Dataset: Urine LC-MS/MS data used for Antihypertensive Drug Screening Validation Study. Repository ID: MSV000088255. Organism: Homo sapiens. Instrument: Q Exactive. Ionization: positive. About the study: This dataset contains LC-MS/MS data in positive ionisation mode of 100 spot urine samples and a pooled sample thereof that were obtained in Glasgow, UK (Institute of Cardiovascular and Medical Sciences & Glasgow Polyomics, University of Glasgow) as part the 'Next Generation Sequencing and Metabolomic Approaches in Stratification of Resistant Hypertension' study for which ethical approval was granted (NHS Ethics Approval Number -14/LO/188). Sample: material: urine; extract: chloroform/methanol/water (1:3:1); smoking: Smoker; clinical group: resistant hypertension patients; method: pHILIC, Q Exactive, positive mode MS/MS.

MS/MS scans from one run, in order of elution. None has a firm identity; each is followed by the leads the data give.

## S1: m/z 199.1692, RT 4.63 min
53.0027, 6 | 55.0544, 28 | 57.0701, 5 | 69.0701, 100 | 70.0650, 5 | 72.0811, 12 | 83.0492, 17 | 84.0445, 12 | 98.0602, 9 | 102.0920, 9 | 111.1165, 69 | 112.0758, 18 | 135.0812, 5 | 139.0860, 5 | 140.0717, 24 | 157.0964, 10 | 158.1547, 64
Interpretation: Fragments with one fitting formula: 111.1165 C8H15+, 83.0492 C5H7O+, 69.0701 C5H9+, 57.0701 C4H9+, 55.0544 C4H7+.

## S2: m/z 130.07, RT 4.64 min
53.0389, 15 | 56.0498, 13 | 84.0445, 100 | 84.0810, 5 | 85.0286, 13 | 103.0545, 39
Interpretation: Fragments with one fitting formula: 84.0810 C5H10N+, 56.0498 C3H6N+, 53.0389 C4H5+.

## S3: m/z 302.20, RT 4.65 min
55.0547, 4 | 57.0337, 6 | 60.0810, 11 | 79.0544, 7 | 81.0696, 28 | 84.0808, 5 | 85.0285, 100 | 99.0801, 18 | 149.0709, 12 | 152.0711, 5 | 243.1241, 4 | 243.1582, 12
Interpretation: Fragments with one fitting formula: 99.0801 C6H11O+, 85.0285 C4H5O2+, 81.0696 C6H9+, 79.0544 C6H7+, 60.0810 C3H10N+, 57.0337 C3H5O+.

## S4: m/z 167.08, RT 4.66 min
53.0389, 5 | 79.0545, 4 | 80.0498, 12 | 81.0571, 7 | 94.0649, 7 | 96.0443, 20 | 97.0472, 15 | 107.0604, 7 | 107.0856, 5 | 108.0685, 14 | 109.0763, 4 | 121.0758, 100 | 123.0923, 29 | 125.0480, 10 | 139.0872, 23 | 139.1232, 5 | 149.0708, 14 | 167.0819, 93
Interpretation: Fragments with one fitting formula: 121.0758 C7H9N2+, 107.0604 C6H7N2+, 96.0443 C5H6NO+, 94.0649 C6H8N+, 80.0498 C5H6N+.

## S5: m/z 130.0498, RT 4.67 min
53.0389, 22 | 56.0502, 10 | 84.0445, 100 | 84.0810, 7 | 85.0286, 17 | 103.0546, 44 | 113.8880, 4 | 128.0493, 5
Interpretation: Fragments with one fitting formula: 85.0286 C4H5O2+, 84.0445 C4H6NO+, 53.0389 C4H5+.

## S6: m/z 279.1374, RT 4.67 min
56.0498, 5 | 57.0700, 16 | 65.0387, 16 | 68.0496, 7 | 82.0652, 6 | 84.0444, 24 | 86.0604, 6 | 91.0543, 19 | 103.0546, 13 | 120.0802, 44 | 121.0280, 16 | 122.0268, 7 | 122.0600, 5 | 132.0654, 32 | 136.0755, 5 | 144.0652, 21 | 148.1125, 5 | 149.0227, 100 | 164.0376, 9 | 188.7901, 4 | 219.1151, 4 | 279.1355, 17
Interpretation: Fragments with one fitting formula: 148.1125 C10H14N+, 144.0652 C6H10NO3+, 132.0654 C5H10NO3+, 121.0280 C7H5O2+, 103.0546 C8H7+, 91.0543 C7H7+, 86.0604 C4H8NO+, 84.0444 C4H6NO+, 82.0652 C5H8N+, 68.0496 C4H6N+, 65.0387 C5H5+, 57.0700 C4H9+.

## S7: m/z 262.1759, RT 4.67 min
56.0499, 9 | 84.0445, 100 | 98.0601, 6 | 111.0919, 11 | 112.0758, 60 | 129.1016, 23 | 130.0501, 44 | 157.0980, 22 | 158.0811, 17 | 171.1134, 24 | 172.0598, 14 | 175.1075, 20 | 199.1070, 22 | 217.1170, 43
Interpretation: Fragments with one fitting formula: 158.0811 C7H12NO3+, 130.0501 C5H8NO3+, 112.0758 C6H10NO+, 111.0919 C6H11N2+, 98.0601 C5H8NO+, 84.0445 C4H6NO+, 56.0499 C3H6N+.

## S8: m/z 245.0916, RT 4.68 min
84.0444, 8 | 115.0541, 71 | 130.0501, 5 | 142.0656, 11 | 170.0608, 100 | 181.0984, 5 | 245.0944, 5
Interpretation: Fragments with one fitting formula: 142.0656 C10H8N+, 115.0541 C9H7+, 84.0444 C4H6NO+.

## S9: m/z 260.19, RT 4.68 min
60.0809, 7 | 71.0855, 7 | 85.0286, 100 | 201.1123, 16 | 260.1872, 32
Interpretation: Fragments with one fitting formula: 71.0855 C5H11+, 60.0809 C3H10N+.

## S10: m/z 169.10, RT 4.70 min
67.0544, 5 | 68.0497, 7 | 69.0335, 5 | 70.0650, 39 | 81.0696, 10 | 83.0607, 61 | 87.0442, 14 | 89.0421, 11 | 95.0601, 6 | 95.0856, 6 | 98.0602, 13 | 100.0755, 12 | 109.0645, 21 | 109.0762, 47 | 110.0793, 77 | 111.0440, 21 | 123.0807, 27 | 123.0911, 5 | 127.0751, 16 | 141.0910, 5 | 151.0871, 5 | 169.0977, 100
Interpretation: Fragments with one fitting formula: 95.0856 C7H11+, 81.0696 C6H9+, 67.0544 C5H7+.

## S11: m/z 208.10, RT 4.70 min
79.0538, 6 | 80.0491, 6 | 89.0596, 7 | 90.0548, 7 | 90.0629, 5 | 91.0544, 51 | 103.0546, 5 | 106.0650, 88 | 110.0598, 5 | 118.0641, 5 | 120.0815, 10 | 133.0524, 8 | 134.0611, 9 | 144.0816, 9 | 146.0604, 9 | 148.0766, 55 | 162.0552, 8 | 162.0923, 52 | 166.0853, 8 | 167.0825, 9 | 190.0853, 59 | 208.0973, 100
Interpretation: Fragments with one fitting formula: 90.0548 C3H8NO2+, 89.0596 C4H9O2+.

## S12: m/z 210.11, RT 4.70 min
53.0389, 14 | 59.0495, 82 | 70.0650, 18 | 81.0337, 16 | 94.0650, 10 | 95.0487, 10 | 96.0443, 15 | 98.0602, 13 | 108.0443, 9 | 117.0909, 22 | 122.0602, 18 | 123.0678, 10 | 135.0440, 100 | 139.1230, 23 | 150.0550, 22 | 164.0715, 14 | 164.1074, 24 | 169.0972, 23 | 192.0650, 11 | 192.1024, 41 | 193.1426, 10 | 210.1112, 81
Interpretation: Fragments with one fitting formula: 169.0972 C8H13N2O2+, 117.0909 C6H13O2+, 98.0602 C5H8NO+, 70.0650 C4H8N+, 59.0495 C3H7O+, 53.0389 C4H5+.

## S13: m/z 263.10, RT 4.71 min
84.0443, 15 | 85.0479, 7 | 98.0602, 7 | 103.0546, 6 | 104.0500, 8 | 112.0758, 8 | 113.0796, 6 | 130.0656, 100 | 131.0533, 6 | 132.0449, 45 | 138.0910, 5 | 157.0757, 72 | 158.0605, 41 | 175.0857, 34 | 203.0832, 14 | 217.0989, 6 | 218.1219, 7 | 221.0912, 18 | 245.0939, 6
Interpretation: Fragments with one fitting formula: 112.0758 C6H10NO+, 103.0546 C8H7+, 98.0602 C5H8NO+, 84.0443 C4H6NO+.

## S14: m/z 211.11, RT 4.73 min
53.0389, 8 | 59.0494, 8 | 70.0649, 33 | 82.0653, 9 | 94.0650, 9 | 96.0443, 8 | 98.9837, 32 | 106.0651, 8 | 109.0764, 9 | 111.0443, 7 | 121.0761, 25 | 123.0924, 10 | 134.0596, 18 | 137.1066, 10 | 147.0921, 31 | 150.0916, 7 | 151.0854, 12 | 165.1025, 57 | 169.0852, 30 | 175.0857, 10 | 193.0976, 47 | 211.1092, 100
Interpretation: Fragments with one fitting formula: 147.0921 C9H11N2+, 109.0764 C6H9N2+, 59.0494 C3H7O+, 53.0389 C4H5+.

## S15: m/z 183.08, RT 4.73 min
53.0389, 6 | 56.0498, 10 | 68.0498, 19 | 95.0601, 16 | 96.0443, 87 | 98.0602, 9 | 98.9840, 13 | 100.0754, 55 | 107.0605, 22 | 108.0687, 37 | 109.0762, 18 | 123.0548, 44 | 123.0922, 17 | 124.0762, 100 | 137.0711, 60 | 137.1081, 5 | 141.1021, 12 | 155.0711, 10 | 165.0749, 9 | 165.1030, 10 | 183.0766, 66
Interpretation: Fragments with one fitting formula: 53.0389 C4H5+.
